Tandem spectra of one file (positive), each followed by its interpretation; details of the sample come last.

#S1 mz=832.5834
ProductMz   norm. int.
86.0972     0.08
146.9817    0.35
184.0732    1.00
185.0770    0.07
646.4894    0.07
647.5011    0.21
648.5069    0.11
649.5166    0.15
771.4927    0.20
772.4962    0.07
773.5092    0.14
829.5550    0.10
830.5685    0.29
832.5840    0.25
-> Likely the lipid PC 40:7 (C48H82NO8P, [M+H]+). This scan alone may not settle the call. Retention 8.8 min.
Fragment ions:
- 86.0972: C5H12N+
- 184.0732: C5H15NO4P+
- 773.5092: C45H74O8P+
- 832.5840: C48H83NO8P+ precursor

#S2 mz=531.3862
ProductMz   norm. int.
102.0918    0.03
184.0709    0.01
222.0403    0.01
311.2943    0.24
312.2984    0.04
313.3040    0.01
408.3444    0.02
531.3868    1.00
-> Best ion formula, uncertain: C27H56NaO8+. Another ion of the same compound would help confirm this. Retention 7.5 min.
Fragment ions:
- 311.2943: C20H39O2+
- 531.3868: C27H56NaO8+ precursor

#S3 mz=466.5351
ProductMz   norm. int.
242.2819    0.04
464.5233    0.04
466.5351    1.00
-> Best ion formula, uncertain: C32H68N+. This scan alone may not settle the call. Retention 9.4 min.

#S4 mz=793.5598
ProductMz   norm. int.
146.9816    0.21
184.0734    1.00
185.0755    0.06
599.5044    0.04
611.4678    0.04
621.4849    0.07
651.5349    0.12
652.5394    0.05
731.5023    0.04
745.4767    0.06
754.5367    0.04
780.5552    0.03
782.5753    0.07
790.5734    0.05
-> Best ion formula, uncertain: C45H79NO8P+. Class: Glycerophospholipids. The selected precursor is its M+1 isotope peak. Retention 9.1 min.

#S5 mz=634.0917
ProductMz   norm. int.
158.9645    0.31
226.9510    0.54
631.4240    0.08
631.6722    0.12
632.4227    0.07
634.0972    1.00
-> Likely inorganic or metal-containing ion. Retention 10.0 min.

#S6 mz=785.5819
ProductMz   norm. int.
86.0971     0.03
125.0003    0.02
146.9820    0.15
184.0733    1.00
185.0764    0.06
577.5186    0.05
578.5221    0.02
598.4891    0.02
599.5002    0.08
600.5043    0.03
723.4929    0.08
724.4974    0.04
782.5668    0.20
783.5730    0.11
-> Best ion formula, uncertain: C43H82N2O8P+. Another ion of the same compound would help confirm this. Retention 9.3 min.
Fragment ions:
- 184.0733: C5H15NO4P+

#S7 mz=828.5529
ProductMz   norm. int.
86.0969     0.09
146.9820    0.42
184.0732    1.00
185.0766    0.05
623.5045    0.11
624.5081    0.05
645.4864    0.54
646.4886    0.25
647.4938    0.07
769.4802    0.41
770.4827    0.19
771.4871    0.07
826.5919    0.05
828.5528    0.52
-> Best ion formula, uncertain: C46H80NNaO8P+. Class: Glycerophospholipids. Retention 8.5 min.
Fragment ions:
- 86.0969: C5H12N+
- 146.9820: C2H5NaO4P+
- 769.4802: C43H71NaO8P+
- 828.5528: C46H80NNaO8P+ precursor

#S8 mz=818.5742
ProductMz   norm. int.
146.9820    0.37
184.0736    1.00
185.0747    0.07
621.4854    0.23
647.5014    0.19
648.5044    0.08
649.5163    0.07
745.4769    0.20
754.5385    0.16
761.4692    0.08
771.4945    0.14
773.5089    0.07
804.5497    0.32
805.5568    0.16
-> Best ion formula, uncertain: C47H81NO8P+. This scan alone may not settle the call. Retention 9.2 min.
Fragment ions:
- 184.0736: C5H15NO4P+
- 754.5385: C42H77NO8P+
- 773.5089: C45H74O8P+

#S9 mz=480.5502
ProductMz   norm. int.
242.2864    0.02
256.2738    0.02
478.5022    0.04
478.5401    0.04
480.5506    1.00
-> Likely inorganic or metal-containing ion. Retention 10.1 min.

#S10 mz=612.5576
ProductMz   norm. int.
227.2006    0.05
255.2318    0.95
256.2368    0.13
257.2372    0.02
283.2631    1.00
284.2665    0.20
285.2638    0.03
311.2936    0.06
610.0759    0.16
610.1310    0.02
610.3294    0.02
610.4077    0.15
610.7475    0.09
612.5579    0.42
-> Ion C37H74NO5+, likely [M]+ of C37H74NO5; structure open. This scan alone may not settle the call. Retention 9.6 min.
Candidates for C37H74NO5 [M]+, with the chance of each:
- CCCCCCCCCCCCCCCC(=O)OCC[N+](C)(CCO)CCOC(=O)CCCCCCCCCCCCC (in silico) (15%)
- not listed (85%)
Fragment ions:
- 227.2006: C14H27O2+
- 255.2318: C16H31O2+
- 283.2631: C18H35O2+
- 311.2936: C20H39O2+
- 612.5579: C37H74NO5+ precursor

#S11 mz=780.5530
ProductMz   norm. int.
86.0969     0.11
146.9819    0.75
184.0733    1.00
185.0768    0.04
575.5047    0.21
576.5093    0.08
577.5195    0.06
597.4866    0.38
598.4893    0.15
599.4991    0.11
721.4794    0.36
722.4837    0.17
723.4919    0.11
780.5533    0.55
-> Best ion formula, uncertain: C42H80NNaO8P+. Class: Glycerophospholipids. Retention 9.8 min.
Fragment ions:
- 86.0969: C5H12N+
- 146.9819: C2H5NaO4P+
- 721.4794: C39H71NaO8P+
- 723.4919: C39H73NaO8P+
- 780.5533: C42H80NNaO8P+ precursor

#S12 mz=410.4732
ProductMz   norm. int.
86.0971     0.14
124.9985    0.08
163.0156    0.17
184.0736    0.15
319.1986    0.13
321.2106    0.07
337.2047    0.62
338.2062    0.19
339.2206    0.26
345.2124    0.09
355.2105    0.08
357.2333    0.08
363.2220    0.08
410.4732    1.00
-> No formula scored well. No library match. Retention 9.9 min.

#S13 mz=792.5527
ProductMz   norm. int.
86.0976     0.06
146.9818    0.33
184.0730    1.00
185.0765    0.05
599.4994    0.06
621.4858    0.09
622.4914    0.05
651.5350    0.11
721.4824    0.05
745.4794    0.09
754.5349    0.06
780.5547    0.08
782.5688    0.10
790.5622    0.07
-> Best ion formula, uncertain: C45H79NO8P+. Retention 9.2 min.
Fragment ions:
- 184.0730: C5H15NO4P+
- 651.5350: C43H71O4+
- 721.4824: C41H70O8P+
- 754.5349: C42H77NO8P+

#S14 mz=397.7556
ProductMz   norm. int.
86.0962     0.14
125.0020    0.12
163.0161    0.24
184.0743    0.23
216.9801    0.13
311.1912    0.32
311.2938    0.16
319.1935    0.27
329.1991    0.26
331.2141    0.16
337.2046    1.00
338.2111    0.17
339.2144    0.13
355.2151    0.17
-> No formula scored well. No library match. Retention 7.9 min.

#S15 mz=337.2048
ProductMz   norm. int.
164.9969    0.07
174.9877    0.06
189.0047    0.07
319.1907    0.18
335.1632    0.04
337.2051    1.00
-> Best ion formula, uncertain: C19H30ClN2O+. This scan alone may not settle the call. Retention 8.0 min.

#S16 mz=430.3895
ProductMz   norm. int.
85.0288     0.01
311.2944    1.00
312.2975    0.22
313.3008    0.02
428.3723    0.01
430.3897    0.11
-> [M]+ of C25H52NO4; a weak lead is bis(2-hydroxyethyl)-methyl-(2-octadecanoyloxyethyl)azanium, CCCCCCCCCCCCCCCCCC(=O)OCC[N+](C)(CCO)CCO or something close to it. Retention 7.5 min.
Candidates, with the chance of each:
- bis(2-hydroxyethyl)-methyl-(2-octadecanoyloxyethyl)azanium, CCCCCCCCCCCCCCCCCC(=O)OCC[N+](C)(CCO)CCO as [M]+ (62%)
- 2-(2-prop-2-enoxyethoxy)ethyl octadecanoate, C=CCOCCOCCOC(=O)CCCCCCCCCCCCCCCCC as [M+NH4]+ (4%)
- 2-[2-[2-(methylamino)ethoxy]ethoxy]ethyl octadecanoate, CCCCCCCCCCCCCCCCCC(=O)OCCOCCOCCNC as [M+H]+ (3%)
- not listed (31%)
Fragment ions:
- 311.2944: C20H39O2+
- 430.3897: C25H52NO4+ precursor

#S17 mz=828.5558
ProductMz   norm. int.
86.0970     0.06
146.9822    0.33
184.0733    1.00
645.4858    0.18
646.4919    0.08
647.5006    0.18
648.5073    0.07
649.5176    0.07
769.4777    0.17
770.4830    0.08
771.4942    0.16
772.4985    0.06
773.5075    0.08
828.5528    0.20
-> Best ion formula, uncertain: C46H80NNaO8P+. Class: Glycerophospholipids. Retention 8.9 min.
Fragment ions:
- 86.0970: C5H12N+
- 146.9822: C2H5NaO4P+
- 648.5073: C37H72NNaO4P+
- 769.4777: C43H71NaO8P+
- 771.4942: C43H73NaO8P+
- 773.5075: C43H75NaO8P+
- 828.5528: C46H80NNaO8P+ precursor

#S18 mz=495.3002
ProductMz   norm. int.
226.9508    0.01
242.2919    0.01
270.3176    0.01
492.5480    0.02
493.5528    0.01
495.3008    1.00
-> The ion is C29H45NaO3P+. Another ion of the same compound would help confirm this. Retention 9.2 min.

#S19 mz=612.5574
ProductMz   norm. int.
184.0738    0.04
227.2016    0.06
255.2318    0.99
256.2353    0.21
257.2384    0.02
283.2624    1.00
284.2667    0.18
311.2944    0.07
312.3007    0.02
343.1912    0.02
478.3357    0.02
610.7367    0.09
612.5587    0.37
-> Ranked ion formulas (unconfirmed): C37H74NO5+ (60% of fragment height). If C37H74NO5+: fragments: 311.2944 C20H39O2+, 283.2624 C18H35O2+, 255.2318 C16H31O2+, 227.2016 C14H27O2+. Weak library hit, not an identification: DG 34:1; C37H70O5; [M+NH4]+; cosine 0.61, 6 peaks. Retention 8.9 min.

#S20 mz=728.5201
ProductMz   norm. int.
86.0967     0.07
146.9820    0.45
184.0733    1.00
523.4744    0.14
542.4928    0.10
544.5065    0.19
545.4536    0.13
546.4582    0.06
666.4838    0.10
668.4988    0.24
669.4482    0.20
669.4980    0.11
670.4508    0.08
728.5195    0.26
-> Best ion formula, uncertain: C38H76NNaO8P+. Class: Glycerophospholipids. Retention 8.8 min.
Fragment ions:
- 86.0967: C5H12N+
- 146.9820: C2H5NaO4P+
- 523.4744: C33H63O4+
- 545.4536: C33H62NaO4+
- 668.4988: C36H72NNaO6P+
- 669.4482: C35H67NaO8P+
- 728.5195: C38H76NNaO8P+ precursor

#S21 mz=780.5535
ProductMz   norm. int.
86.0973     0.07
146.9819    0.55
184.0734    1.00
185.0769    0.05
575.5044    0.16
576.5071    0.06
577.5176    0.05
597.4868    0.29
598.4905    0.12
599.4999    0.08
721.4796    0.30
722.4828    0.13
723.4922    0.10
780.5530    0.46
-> Best ion formula, uncertain: C42H80NNaO8P+. Class: Glycerophospholipids. Retention 9.3 min.
Fragment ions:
- 86.0973: C5H12N+
- 146.9819: C2H5NaO4P+
- 599.4999: C37H68NaO4+
- 721.4796: C39H71NaO8P+
- 723.4922: C39H73NaO8P+
- 780.5530: C42H80NNaO8P+ precursor

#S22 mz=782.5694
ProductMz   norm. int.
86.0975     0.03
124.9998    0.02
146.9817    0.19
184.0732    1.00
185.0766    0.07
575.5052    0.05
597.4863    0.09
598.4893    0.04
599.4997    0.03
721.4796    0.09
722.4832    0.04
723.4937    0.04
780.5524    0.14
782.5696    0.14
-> Best ion formula, uncertain: C44H81NO8P+. Class: Glycerophospholipids. Retention 9.2 min.
Fragment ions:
- 184.0732: C5H15NO4P+
- 575.5052: C37H67O4+
- 782.5696: C44H81NO8P+ precursor

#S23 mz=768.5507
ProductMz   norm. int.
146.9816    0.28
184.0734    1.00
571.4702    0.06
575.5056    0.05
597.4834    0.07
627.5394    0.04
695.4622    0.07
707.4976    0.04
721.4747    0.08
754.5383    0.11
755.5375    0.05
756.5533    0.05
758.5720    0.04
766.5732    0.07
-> Ion C43H79NO8P+, likely [M+H]+ of C43H78NO8P; structure open. Class: Glycerophospholipids. Retention 9.3 min.
Fragment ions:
- 184.0734: C5H15NO4P+
- 571.4702: C37H63O4+
- 575.5056: C37H67O4+
- 597.4834: C32H70O7P+
- 695.4622: C39H68O8P+
- 754.5383: C42H77NO8P+

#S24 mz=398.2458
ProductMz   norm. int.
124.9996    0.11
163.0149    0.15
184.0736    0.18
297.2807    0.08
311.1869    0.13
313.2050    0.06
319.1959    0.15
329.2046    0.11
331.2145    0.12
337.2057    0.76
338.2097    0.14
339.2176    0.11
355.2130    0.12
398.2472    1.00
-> The ion is C26H33NNaO+. Another ion of the same compound would help confirm this. Retention 7.5 min.

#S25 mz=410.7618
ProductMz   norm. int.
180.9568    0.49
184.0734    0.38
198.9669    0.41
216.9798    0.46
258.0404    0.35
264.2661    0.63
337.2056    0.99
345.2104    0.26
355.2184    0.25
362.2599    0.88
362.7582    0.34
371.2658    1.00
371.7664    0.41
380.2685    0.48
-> Losses from the precursor: CH4S to 362.7582. No formula scored well. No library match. Retention 7.8 min.

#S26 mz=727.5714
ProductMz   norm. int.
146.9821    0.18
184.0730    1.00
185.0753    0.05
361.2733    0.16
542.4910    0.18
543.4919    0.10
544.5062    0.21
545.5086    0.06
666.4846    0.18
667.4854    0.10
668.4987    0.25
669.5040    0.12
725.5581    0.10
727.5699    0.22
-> Best ion formula, uncertain: C39H81N2NaO6P+. Retention 8.7 min.
Fragment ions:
- 146.9821: C2H5NaO4P+
- 544.5062: C34H67NNaO2+
- 668.4987: C36H72NNaO6P+
- 727.5699: C39H81N2NaO6P+ precursor

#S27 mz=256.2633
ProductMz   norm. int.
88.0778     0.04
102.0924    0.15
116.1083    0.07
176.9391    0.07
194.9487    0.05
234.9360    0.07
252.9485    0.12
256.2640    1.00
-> The ion is C16H34NO+. This scan alone may not settle the call. Retention 7.7 min.

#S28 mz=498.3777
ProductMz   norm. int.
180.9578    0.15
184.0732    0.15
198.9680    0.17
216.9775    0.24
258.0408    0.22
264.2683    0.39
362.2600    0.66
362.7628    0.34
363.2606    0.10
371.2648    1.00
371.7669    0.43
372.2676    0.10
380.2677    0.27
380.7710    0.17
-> No formula scored well. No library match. Retention 7.8 min.

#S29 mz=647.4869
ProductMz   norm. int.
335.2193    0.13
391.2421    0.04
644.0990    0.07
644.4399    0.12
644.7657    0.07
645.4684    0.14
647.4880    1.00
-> Best ion formula, uncertain: C37H68NaO7+. This scan alone may not settle the call. Retention 9.8 min.

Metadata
Source: Mus musculus
Mass spectrometer: impact
Study design: Untargeted metabolomics of mouse reproductive tract tissue after vaginal colonization with GBS, Candida or Trichomonas. Tissues sampled are vagina, cervix and uterus at different days post colonization.
Preparation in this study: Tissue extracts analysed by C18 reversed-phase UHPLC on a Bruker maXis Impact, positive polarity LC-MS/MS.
Sample: material: uterus; treatment: GBS colonization; method: C18 RP-UHPLC positive maXis Impact
Keywords: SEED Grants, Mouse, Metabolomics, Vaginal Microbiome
